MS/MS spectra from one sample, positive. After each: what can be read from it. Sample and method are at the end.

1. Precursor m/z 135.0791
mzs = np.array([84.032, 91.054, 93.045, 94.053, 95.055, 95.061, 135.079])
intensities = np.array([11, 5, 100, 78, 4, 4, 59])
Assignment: Tentative composition C9H11O+. This scan alone may not settle the call. Some main peaks are unassigned, so the spectrum may be mixed. It comes off at 0.0 min.

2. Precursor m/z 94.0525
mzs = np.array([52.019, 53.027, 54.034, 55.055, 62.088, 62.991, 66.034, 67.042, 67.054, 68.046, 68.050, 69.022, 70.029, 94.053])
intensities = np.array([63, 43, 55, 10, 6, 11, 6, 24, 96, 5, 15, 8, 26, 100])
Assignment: Neutral losses: HCN to 67.042. Small ions: 66.034 C4H4N+, 54.034 C3H4N+, 52.019 C3H2N+. It comes off at 0.1 min.

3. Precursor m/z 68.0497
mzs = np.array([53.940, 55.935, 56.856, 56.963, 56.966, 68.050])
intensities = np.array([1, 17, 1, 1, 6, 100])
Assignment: Tentative composition C4H6N+. May be an in-source fragment. It comes off at 0.1 min.

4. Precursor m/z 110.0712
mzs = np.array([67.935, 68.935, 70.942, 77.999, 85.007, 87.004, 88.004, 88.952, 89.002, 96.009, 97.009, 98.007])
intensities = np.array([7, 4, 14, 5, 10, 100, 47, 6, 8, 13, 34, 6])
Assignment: The ion is C5H8N3+. This scan alone may not settle the call. Some main peaks are unassigned, so the spectrum may be mixed. It comes off at 0.1 min.

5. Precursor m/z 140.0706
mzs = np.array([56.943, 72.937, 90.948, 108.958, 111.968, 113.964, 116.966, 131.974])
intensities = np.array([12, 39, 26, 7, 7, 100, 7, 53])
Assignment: Reads as inorganic or metal-containing ion. (p = 0.80). It comes off at 0.1 min.

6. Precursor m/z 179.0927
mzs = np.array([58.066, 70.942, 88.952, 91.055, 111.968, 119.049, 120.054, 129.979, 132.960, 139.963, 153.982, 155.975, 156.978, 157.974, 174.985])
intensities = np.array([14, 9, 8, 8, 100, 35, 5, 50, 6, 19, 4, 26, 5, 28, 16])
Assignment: Tentative composition C8H11N4O+. This scan alone may not settle the call. Some main peaks are unassigned, so the spectrum may be mixed. It comes off at 0.1 min.

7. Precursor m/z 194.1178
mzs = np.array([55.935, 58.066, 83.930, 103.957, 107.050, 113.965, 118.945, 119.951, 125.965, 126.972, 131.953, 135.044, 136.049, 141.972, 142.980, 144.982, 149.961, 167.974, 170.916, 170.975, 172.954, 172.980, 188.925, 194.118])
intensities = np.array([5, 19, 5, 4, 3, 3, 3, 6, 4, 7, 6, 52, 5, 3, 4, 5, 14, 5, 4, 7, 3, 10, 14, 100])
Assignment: Likely formula C11H15NO2 ([M+H]+, ion C11H16NO2+). (p = 0.82). It comes off at 0.1 min.
Annotated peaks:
- 194.118 precursor
- 135.044 C8H7O2+ (C3H9N lost)
- 107.050 C7H7O+ (C4H9NO lost)
- 58.066 C3H8N+ (C8H8O2 lost)
Possible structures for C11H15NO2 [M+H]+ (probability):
- 0.06 Butyl 4-aminobenzoate, CCCCOC(=O)c1ccc(N)cc1
- 0.04 CNC(C)Cc1cccc(C(=O)O)c1 (in silico)
- 0.03 CC(N)CCc1ccc2cc1OCO2
- 0.87 other

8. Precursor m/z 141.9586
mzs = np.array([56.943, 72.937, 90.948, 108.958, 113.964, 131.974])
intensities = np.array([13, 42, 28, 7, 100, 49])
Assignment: Reads as inorganic or metal-containing ion. (p = 0.80). It comes off at 0.1 min.

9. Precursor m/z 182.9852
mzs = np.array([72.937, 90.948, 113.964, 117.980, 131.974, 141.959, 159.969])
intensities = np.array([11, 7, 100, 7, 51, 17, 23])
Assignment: Reads as inorganic or metal-containing ion. (p = 0.80). It comes off at 0.1 min.

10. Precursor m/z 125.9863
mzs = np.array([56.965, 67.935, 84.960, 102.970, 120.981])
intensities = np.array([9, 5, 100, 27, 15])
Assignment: Likely calcium adduct ion: CaC3H4NO2+. (p = 0.65). It comes off at 0.1 min.

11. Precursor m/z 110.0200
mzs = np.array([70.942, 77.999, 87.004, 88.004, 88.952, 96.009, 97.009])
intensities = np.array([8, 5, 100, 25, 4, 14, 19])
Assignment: Likely magnesium adduct ion: MgC2H4N3O+. This scan alone may not settle the call. (p = 0.89). It comes off at 0.1 min.

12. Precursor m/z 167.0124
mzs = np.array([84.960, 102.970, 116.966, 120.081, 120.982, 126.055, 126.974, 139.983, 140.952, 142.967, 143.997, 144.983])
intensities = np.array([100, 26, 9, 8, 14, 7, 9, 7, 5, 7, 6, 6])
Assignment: Reads as inorganic or metal-containing ion. (p = 0.80). It comes off at 0.1 min.

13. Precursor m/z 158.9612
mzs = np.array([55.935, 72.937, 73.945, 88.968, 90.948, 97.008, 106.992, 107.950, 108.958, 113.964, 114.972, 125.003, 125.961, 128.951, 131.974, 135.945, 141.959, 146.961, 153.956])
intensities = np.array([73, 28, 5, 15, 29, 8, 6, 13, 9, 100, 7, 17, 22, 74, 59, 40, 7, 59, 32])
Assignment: Reads as inorganic or metal-containing ion. (p = 0.80). It comes off at 0.1 min.

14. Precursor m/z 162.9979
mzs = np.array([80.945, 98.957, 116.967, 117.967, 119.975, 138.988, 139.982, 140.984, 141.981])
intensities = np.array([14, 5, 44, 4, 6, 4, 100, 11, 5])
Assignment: Reads as inorganic or metal-containing ion. (p = 0.80). It comes off at 0.1 min.

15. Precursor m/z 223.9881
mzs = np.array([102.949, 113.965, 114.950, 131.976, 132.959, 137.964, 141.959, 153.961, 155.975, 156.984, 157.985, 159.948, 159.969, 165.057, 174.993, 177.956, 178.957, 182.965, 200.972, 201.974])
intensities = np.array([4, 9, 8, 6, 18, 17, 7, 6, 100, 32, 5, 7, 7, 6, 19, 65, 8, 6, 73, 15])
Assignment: Reads as inorganic or metal-containing ion. (p = 0.80). It comes off at 0.1 min.

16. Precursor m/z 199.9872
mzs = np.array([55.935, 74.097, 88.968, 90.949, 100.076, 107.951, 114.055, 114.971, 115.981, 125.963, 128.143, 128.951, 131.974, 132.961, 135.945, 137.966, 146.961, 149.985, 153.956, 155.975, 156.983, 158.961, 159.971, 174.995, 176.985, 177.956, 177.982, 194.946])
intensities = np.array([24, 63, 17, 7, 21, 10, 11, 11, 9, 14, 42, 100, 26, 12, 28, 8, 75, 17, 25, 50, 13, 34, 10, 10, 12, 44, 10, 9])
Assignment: Reads as inorganic or metal-containing ion. (p = 0.80). It comes off at 0.1 min.

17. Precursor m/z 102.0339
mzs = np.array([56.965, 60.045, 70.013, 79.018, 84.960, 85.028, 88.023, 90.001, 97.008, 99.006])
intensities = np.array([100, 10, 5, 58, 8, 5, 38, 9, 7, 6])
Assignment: Unassigned. It comes off at 0.1 min.

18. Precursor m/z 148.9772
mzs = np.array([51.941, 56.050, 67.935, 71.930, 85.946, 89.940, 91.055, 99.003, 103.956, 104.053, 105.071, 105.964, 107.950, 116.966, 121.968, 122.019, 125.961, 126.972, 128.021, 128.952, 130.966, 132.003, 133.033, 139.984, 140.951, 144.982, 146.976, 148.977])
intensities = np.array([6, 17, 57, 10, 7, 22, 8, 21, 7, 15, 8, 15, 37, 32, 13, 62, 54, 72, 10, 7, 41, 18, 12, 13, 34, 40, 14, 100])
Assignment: Reads as inorganic or metal-containing ion. (p = 0.80). It comes off at 0.1 min.

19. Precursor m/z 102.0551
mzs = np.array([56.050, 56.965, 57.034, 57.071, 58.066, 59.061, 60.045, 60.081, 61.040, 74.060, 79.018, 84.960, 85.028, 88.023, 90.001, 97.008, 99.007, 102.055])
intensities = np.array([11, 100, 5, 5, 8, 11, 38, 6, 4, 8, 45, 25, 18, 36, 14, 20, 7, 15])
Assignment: Tentative composition C4H8NO2+. Some main peaks are unassigned, so the spectrum may be mixed. It comes off at 0.2 min.

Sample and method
Source: Mus musculus
MS platform: Q-Exactive
Study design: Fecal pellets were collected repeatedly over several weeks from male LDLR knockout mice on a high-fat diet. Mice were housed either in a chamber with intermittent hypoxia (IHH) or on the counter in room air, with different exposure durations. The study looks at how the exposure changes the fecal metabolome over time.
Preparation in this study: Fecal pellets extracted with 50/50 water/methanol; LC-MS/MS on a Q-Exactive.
Sample: material: feces; setting: On counter; time: collection 6; latitude and longitude as deposited: 32.84 N, 117.26 W; genotype: LDLR knockout; dose: 4 weeks; treatment: room air control; cage: 11; medium: high-fat diet; extract: 50/50 water/methanol
Study: Mouse Fecal Metabolites
